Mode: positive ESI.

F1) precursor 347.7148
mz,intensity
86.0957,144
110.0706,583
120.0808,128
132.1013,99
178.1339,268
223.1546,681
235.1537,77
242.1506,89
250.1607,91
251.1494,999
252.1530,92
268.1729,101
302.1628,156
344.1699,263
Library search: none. Formula: undetermined. By mass alone: 132.1013 C6H14NO2+, 120.0808 C8H10N+, 110.0706 C5H8N3+, 86.0957 C5H12N+. Commonly read as 110.0706 (histidine immonium), though other structures fit. RT 3.8 min.

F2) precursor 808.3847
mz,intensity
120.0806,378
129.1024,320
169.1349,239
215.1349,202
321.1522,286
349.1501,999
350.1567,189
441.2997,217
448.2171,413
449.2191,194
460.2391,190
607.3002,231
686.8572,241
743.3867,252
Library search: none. Formula: undetermined. By mass alone: 129.1024 C6H13N2O+, 120.0806 C8H10N+. Commonly read as 120.0806 (phenylalanine immonium), though other structures fit. RT 3.8 min.

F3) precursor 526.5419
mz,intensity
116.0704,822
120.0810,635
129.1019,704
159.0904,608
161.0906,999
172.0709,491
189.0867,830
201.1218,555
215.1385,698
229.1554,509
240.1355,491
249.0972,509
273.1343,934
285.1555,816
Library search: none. Formula: undetermined. By mass alone: 172.0709 C6H10N3O3+, 129.1019 C6H13N2O+, 116.0704 C5H10NO2+. RT 3.8 min.

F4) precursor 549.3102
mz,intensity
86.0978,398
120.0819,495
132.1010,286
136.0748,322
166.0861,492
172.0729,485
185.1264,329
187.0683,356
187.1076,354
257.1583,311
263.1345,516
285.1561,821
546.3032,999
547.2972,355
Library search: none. Formula: undetermined. By mass alone: 166.0861 C9H12NO2+. RT 3.8 min.

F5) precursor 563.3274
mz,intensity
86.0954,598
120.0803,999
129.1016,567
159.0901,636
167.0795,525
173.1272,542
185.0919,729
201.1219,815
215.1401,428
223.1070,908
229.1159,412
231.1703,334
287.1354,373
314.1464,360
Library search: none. Formula: undetermined. By mass alone: 129.1016 C6H13N2O+, 120.0803 C8H10N+. Commonly read as 120.0803 (phenylalanine immonium), though other structures fit. RT 3.9 min.

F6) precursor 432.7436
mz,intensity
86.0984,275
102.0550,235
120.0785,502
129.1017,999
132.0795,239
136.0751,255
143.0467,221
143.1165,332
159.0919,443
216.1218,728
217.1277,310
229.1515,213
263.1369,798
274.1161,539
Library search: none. Formula: undetermined. By mass alone: 136.0751 C8H10NO+, 129.1017 C6H13N2O+, 102.0550 C4H8NO2+. Commonly read as 136.0751 (tyrosine immonium), though other structures fit. RT 3.9 min.

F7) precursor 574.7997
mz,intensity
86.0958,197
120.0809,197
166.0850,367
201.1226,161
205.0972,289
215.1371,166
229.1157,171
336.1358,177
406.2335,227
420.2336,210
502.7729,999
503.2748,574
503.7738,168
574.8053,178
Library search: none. Formula: undetermined. By mass alone: 120.0809 C8H10N+, 86.0958 C5H12N+. Commonly read as 120.0809 (phenylalanine immonium), 86.0958 (leucine or isoleucine immonium), though other structures fit. RT 3.9 min.

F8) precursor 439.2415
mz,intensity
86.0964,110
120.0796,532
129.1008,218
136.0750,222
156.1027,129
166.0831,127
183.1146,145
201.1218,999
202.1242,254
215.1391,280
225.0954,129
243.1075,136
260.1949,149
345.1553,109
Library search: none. Formula: undetermined. By mass alone: 136.0750 C8H10NO+, 86.0964 C5H12N+. Commonly read as 136.0750 (tyrosine immonium), though other structures fit. RT 3.9 min.

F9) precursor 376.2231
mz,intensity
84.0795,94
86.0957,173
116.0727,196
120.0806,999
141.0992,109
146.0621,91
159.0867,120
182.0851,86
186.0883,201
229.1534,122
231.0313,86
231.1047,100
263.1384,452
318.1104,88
Ion C20H30N3O4+, likely [M+H]+ of C20H29N3O4; structure open. This scan alone may not settle the call. RT 3.9 min.
Structure candidates for C20H29N3O4 [M+H]+, most likely first: Leu-Phe-Pro, CC(C)CC(N)C(=O)NC(Cc1ccccc1)C(=O)N1CCCC1C(=O)O (0.12); Phe-Pro-Ile, CCC(C)C(NC(=O)C1CCCN1C(=O)C(N)Cc1ccccc1)C(=O)O (0.10); Ile-Phe-Pro, CCC(C)C(N)C(=O)NC(Cc1ccccc1)C(=O)N1CCCC1C(=O)O (0.08); Phe-Ile-Pro, CCC(C)C(NC(=O)C(N)Cc1ccccc1)C(=O)N1CCCC1C(=O)O (0.06); Phe-Leu-Pro, CC(C)CC(NC(=O)C(N)Cc1ccccc1)C(=O)N1CCCC1C(=O)O (0.04); something else (0.60)

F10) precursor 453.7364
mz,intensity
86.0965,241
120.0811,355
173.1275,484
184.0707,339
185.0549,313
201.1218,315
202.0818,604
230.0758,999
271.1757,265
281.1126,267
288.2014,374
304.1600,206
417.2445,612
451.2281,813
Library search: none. Formula: undetermined. By mass alone: 173.1275 C8H17N2O2+, 86.0965 C5H12N+. RT 3.9 min.

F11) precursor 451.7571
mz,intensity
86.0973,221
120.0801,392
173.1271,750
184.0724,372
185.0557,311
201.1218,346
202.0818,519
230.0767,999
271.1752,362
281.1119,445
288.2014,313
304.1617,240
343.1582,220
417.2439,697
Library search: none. Formula: undetermined. By mass alone: 120.0801 C8H10N+. Commonly read as 120.0801 (phenylalanine immonium), though other structures fit. RT 3.9 min.

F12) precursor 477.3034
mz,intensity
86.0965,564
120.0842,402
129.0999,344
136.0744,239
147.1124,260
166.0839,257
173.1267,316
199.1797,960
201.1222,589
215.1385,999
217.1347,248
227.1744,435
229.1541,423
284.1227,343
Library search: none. Formula: undetermined. By mass alone: 147.1124 C6H15N2O2+, 86.0965 C5H12N+. Commonly read as 86.0965 (leucine or isoleucine immonium), though other structures fit. RT 3.9 min.

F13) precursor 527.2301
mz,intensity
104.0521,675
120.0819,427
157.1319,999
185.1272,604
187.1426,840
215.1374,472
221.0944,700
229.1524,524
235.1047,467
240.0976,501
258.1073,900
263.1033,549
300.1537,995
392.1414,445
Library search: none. Formula: undetermined. RT 3.9 min.

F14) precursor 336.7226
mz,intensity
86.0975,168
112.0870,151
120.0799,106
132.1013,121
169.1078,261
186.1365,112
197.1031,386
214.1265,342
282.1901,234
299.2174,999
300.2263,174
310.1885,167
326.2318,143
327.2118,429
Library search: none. Formula: undetermined. By mass alone: 132.1013 C6H14NO2+, 112.0870 C5H10N3+. RT 3.9 min.

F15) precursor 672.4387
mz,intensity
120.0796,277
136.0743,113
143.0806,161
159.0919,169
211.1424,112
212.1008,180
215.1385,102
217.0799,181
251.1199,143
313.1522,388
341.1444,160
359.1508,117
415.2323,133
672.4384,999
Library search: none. Formula: undetermined. RT 3.9 min.

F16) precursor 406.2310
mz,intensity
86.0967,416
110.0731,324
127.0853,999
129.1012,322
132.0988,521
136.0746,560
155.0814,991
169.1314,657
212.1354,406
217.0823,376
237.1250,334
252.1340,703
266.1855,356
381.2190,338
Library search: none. Formula: undetermined. By mass alone: 155.0814 C7H11N2O2+. RT 4.0 min.

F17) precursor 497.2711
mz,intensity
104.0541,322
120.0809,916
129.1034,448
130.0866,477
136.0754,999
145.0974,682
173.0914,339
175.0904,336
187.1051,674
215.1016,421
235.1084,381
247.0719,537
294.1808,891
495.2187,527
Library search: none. Formula: undetermined. By mass alone: 173.0914 C7H13N2O3+, 136.0754 C8H10NO+, 120.0809 C8H10N+. Commonly read as 136.0754 (tyrosine immonium), 120.0809 (phenylalanine immonium), though other structures fit. RT 4.0 min.

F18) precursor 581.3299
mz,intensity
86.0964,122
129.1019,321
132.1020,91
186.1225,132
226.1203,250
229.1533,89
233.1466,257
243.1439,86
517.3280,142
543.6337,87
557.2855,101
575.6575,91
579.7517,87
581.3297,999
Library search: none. Formula: undetermined. By mass alone: 132.1020 C6H14NO2+, 129.1019 C6H13N2O+, 86.0964 C5H12N+. Commonly read as 86.0964 (leucine or isoleucine immonium), though other structures fit. RT 4.0 min.

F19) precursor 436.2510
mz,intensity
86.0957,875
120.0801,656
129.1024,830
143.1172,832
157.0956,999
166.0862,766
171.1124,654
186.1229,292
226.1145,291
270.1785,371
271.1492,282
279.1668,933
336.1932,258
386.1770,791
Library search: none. Formula: undetermined. By mass alone: 171.1124 C8H15N2O2+, 166.0862 C9H12NO2+, 143.1172 C7H15N2O+, 129.1024 C6H13N2O+, 120.0801 C8H10N+. Commonly read as 120.0801 (phenylalanine immonium), though other structures fit. RT 4.0 min.

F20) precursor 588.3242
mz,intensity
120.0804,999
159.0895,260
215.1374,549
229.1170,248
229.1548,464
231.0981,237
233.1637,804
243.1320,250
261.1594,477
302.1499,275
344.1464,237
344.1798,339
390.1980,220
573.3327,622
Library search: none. Formula: undetermined. By mass alone: 120.0804 C8H10N+. Commonly read as 120.0804 (phenylalanine immonium), though other structures fit. RT 4.1 min.

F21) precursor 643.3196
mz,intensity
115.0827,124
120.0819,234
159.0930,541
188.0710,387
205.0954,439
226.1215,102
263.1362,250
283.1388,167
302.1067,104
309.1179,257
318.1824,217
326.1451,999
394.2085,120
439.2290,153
Main product ions: 326.1451 C13H20N5O5+, 309.1179 C13H17N4O5+, 188.0710 C11H10NO2+. Tentative composition C30H43N8O8+. RT 4.1 min.

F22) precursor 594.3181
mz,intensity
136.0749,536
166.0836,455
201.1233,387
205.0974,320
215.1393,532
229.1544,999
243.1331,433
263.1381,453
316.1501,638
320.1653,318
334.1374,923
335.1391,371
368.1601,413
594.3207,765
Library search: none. Formula: undetermined. By mass alone: 136.0749 C8H10NO+. Commonly read as 136.0749 (tyrosine immonium), though other structures fit. RT 4.1 min.

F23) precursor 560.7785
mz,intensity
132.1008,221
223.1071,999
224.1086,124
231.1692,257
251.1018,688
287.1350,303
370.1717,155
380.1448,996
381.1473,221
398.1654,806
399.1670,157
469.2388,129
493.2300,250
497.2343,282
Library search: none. Formula: undetermined. RT 4.1 min.

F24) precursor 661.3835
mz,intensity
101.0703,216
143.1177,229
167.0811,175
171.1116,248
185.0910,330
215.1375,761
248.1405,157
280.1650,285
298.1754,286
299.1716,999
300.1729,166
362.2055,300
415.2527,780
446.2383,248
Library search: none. Formula: undetermined. By mass alone: 167.0811 C8H11N2O2+, 143.1177 C7H15N2O+, 101.0703 C4H9N2O+. RT 4.1 min.

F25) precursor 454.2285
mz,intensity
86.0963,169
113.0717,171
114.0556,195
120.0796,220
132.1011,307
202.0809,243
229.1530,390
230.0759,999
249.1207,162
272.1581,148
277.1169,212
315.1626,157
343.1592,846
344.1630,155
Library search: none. Formula: undetermined. By mass alone: 132.1011 C6H14NO2+, 86.0963 C5H12N+. Commonly read as 86.0963 (leucine or isoleucine immonium), though other structures fit. RT 4.1 min.

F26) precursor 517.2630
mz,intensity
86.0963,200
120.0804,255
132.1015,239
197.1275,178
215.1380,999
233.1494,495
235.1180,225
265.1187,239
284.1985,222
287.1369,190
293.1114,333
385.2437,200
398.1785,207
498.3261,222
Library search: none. Formula: undetermined. By mass alone: 132.1015 C6H14NO2+, 120.0804 C8H10N+, 86.0963 C5H12N+. Commonly read as 120.0804 (phenylalanine immonium), 86.0963 (leucine or isoleucine immonium), though other structures fit. RT 4.1 min.

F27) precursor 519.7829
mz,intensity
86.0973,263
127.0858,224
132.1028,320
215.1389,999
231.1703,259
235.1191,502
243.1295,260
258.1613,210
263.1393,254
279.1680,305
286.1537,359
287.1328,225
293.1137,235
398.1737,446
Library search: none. Formula: undetermined. By mass alone: 127.0858 C6H11N2O+. RT 4.1 min.

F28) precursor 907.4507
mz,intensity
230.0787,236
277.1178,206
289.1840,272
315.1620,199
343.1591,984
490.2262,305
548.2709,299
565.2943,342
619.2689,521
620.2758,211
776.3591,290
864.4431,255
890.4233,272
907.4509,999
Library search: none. Formula: undetermined. Precursor loses NH3 to 890.4233. RT 4.1 min.

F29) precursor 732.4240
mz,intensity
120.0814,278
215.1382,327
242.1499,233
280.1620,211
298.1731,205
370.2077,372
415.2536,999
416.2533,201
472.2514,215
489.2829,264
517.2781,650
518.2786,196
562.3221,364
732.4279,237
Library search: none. Formula: undetermined. RT 4.2 min.

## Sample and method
Organism or sample type: Homo sapiens
Instrument: maXis
Study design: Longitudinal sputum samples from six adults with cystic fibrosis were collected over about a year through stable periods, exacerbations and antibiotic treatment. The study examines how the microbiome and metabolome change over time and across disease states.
Sample: material: sputum; clinical group: cystic fibrosis; method: Bruker maXis Impact II, C18 reversed-phase LC-MS/MS; extract: ethyl acetate and methanol
Project: Longitudinal CF Sputum Samples
